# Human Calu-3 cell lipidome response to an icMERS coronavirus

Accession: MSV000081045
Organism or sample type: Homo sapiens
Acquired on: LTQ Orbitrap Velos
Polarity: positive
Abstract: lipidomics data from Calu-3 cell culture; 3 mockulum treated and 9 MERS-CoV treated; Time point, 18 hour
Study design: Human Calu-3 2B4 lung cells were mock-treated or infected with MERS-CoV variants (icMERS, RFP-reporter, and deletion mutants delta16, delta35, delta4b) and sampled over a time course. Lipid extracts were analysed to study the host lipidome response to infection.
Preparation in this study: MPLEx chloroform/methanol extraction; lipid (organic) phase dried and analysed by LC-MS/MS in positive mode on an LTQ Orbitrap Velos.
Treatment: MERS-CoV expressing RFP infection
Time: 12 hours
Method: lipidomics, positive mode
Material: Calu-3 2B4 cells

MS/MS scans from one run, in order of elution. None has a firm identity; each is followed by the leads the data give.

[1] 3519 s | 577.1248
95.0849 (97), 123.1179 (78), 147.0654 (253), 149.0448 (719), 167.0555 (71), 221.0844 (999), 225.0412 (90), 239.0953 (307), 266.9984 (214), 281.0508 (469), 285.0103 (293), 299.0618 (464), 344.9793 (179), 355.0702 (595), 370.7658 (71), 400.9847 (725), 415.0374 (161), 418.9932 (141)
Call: Low-mass fragments fit 95.0849 C7H11+.

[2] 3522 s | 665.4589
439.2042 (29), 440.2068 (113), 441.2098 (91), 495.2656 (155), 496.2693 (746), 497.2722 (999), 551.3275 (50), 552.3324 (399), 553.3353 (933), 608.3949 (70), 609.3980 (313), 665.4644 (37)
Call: Ion formula probably C42H64O4P+. The selected precursor is its M+2 isotope peak.

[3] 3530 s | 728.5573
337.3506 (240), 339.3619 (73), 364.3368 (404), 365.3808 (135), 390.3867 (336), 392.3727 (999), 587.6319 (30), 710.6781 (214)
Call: Ion formula probably C41H79NO7P+. This scan alone may not settle the call. Some main peaks are unassigned, so the spectrum may be mixed.

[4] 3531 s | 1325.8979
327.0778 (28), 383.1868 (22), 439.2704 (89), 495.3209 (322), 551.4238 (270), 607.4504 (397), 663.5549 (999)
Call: Ion formula probably C84H127O8P2+. This ion alone may not settle the call. Some main peaks are unassigned, so the spectrum may be mixed.

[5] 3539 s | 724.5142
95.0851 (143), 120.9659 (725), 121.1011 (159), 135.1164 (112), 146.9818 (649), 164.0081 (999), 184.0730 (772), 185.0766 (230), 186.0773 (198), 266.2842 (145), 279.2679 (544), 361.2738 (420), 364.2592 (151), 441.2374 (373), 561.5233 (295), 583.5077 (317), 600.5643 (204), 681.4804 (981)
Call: Low-mass fragments fit 135.1164 C10H15+, 121.1011 C9H13+, 95.0851 C7H11+.

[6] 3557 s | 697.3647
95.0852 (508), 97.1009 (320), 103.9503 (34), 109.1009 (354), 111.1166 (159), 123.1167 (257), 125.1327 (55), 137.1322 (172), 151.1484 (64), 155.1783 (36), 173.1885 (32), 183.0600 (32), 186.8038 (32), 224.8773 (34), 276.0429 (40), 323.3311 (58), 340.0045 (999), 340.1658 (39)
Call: Low-mass fragments fit 151.1484 C11H19+, 137.1322 C10H17+, 125.1327 C9H17+, 123.1167 C9H15+, 111.1166 C8H15+, 109.1009 C8H13+, 97.1009 C7H13+, 95.0852 C7H11+.

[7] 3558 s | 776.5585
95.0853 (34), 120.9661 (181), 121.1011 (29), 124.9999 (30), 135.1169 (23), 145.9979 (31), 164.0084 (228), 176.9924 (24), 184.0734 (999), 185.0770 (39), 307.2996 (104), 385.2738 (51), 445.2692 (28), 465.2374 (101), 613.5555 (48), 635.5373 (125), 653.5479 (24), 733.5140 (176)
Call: Ion formula probably C43H80NNaO7P+. This ion alone may not settle the call.
Annotated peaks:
  164.0084 = C2H8NNaO4P+
  307.2996 = C21H39O+
  385.2738 = C25H37O3+
  465.2374 = C23H39NaO6P+
  613.5555 = C41H73O3+ (C2H7NNaO4P lost)
  733.5140 = C41H75NaO7P+ (C2H5N lost)

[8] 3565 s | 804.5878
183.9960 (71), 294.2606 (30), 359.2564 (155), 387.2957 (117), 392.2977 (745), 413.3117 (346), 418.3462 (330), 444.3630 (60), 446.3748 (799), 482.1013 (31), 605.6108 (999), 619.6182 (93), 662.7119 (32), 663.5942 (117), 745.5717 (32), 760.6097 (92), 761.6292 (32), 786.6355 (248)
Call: Ion formula probably C47H83NO7P+.
Annotated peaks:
  359.2564 = C23H35O3+
  418.3462 = C30H44N+
  446.3748 = C25H53NO3P+
  619.6182 = C45H79+ (C2H4NO7P lost)

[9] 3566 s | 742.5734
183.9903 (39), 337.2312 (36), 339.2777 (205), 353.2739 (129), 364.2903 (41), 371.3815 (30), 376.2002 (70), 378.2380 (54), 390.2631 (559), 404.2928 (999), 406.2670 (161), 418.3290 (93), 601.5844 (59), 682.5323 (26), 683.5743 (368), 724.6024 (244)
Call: Ion formula probably C42H81NO7P+.
Annotated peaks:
  390.2631 = C23H36NO4+
  404.2928 = C21H43NO4P+
  683.5743 = C41H80O5P+ (CHNO2 lost)

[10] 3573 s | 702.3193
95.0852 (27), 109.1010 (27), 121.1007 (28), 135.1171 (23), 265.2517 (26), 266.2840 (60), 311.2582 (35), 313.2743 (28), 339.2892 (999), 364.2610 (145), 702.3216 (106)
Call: Ranked ion formulas (unconfirmed): C29H52NO18+ (score 0.13, explains 100%).

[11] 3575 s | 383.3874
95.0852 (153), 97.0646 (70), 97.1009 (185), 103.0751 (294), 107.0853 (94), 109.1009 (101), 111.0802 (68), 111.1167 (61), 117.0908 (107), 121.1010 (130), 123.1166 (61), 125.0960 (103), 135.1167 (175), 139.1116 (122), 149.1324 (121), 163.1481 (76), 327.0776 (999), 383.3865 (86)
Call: C25H51O2+; most likely C25H50O2 as [M+H]+. No structure assigned. Class: Fatty Acyls.
Annotated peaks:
  95.0852 = C7H11+
  97.0646 = C6H9O+
  97.1009 = C7H13+
  103.0751 = C5H11O2+
  107.0853 = C8H11+
  109.1009 = C8H13+
  111.0802 = C7H11O+
  111.1167 = C8H15+
  117.0908 = C6H13O2+
  121.1010 = C9H13+
  123.1166 = C9H15+
  125.0960 = C8H13O+
  135.1167 = C10H15+
  139.1116 = C9H15O+
  149.1324 = C11H17+
  163.1481 = C12H19+
  383.3865 = C25H51O2+ (precursor)
Ranked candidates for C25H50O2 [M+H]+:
  0.38 Methyl tetracosanoate, CCCCCCCCCCCCCCCCCCCCCCCC(=O)OC
  0.62 something else

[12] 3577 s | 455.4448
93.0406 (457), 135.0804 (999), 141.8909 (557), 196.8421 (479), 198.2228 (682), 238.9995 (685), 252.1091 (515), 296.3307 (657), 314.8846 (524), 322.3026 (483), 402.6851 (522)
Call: Ion formula probably C29H59O3+. This scan alone may not settle the call.

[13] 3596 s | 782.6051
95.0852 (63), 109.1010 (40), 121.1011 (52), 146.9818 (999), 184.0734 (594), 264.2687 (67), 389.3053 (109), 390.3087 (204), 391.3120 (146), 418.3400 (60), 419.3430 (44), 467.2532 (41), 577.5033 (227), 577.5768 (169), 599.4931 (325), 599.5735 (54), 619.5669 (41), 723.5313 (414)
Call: Ion formula probably C45H85NO7P+. This scan alone may not settle the call.

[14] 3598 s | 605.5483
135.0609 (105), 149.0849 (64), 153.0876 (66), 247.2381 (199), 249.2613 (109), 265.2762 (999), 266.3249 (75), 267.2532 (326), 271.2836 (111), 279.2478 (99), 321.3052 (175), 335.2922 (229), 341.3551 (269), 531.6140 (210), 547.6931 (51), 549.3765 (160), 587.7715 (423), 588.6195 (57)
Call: Composition C39H73O4+; not identified further. This scan alone may not settle the call. Some main peaks are unassigned, so the spectrum may be mixed.

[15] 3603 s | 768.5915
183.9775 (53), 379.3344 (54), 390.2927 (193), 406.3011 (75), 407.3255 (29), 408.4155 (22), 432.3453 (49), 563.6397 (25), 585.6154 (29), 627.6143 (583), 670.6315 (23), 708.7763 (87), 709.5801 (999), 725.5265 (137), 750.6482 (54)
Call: Ion formula probably C44H83NO7P+. This scan alone may not settle the call.

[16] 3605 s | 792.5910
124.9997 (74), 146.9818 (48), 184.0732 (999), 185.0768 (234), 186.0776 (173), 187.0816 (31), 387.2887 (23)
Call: C46H83NO7P+; most likely C46H82NO7P as [M+H]+. No structure assigned.
Annotated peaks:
  124.9997 = C2H6O4P+
  184.0732 = C5H15NO4P+

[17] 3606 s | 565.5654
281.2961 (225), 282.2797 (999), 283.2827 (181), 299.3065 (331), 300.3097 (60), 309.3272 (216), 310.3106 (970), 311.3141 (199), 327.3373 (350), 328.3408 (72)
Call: [M+H]+ of C36H72N2O2; probably N-[2-(hexadecanoylamino)ethyl]octadecanamide, CCCCCCCCCCCCCCCCCC(=O)NCCNC(=O)CCCCCCCCCCCCCCC or a near isomer. Class: Fatty Acyls.
Annotated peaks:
  281.2961 = C18H37N2+
  282.2797 = C18H36NO+
  299.3065 = C18H39N2O+
  309.3272 = C20H41N2+
  310.3106 = C20H40NO+
  327.3373 = C20H43N2O+
Ranked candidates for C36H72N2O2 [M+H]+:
  0.73 N-[2-(hexadecanoylamino)ethyl]octadecanamide, CCCCCCCCCCCCCCCCCC(=O)NCCNC(=O)CCCCCCCCCCCCCCC
  0.27 something else

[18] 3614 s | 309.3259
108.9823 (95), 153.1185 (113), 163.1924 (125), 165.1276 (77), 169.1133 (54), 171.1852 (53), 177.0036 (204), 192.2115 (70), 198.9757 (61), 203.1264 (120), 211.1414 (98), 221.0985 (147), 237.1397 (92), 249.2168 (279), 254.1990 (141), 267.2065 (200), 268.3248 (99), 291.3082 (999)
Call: Low-mass fragments fit 171.1852 C10H23N2+.

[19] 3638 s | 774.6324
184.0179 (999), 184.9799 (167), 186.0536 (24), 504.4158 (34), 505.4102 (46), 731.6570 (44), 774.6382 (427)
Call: Ion formula probably C44H89NO7P+. This ion alone may not settle the call. Some main peaks are unassigned, so the spectrum may be mixed.

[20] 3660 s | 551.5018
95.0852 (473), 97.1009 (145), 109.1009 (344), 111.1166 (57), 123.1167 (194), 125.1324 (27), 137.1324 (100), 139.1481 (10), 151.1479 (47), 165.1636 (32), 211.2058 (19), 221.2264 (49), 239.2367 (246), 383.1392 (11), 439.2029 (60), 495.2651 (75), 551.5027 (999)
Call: Composition C35H67O4+; not identified further. Class: Glycerolipids.
Annotated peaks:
  95.0852 = C7H11+
  97.1009 = C7H13+
  109.1009 = C8H13+
  111.1166 = C8H15+
  123.1167 = C9H15+
  125.1324 = C9H17+
  137.1324 = C10H17+
  151.1479 = C11H19+
  165.1636 = C12H21+
  211.2058 = C14H27O+
  221.2264 = C16H29+
  239.2367 = C16H31O+
  551.5027 = C35H67O4+ (precursor)

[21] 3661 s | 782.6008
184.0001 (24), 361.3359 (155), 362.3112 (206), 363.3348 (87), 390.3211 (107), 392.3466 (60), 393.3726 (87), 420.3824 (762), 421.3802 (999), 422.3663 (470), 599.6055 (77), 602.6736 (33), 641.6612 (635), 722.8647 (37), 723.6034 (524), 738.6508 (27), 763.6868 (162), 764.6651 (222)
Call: Ion formula probably C45H85NO7P+. This scan alone may not settle the call.
Annotated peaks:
  393.3726 = C26H49O2+
  420.3824 = C27H50NO2+
  421.3802 = C24H54O3P+
  723.6034 = C44H84O5P+ (CHNO2 lost)

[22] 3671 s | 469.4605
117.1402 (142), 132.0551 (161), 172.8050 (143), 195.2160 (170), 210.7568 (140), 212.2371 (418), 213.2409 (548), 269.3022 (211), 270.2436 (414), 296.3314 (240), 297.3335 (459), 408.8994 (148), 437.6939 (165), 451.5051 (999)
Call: Ion formula probably C30H61O3+. This scan alone may not settle the call.

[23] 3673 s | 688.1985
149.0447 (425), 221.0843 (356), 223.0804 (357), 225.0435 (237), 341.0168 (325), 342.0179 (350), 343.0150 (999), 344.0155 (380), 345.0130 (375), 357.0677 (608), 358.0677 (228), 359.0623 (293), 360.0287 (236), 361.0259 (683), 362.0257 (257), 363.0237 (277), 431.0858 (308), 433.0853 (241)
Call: Low-mass fragments fit 149.0447 C5H9O5+.

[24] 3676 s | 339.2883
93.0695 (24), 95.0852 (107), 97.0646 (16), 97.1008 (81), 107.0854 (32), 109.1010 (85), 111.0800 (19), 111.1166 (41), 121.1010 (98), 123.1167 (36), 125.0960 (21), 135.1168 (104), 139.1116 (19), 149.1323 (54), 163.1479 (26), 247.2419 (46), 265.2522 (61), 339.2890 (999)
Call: C21H39O3+; most likely C21H40O4 as [M+H-H2O]+. No structure assigned.
Annotated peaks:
  93.0695 = C7H9+
  95.0852 = C7H11+
  97.0646 = C6H9O+
  97.1008 = C7H13+
  107.0854 = C8H11+
  109.1010 = C8H13+
  111.0800 = C7H11O+
  111.1166 = C8H15+
  121.1010 = C9H13+
  123.1167 = C9H15+
  125.0960 = C8H13O+
  135.1168 = C10H15+
  139.1116 = C9H15O+
  149.1323 = C11H17+ (C10H22O3 lost)
  163.1479 = C12H19+ (C9H20O3 lost)
  247.2419 = C18H31+ (C3H8O3 lost)
  265.2522 = C18H33O+ (C3H6O2 lost)
  339.2890 = C21H39O3+ (precursor)

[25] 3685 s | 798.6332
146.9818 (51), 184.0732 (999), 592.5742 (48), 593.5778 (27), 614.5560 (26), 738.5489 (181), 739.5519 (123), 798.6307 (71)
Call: Tentatively the lipid PC O-38:3 (C46H88NO7P, [M+H]+). This scan alone may not settle the call.
Annotated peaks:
  184.0732 = C5H15NO4P+
  798.6307 = C46H89NO7P+ (precursor)
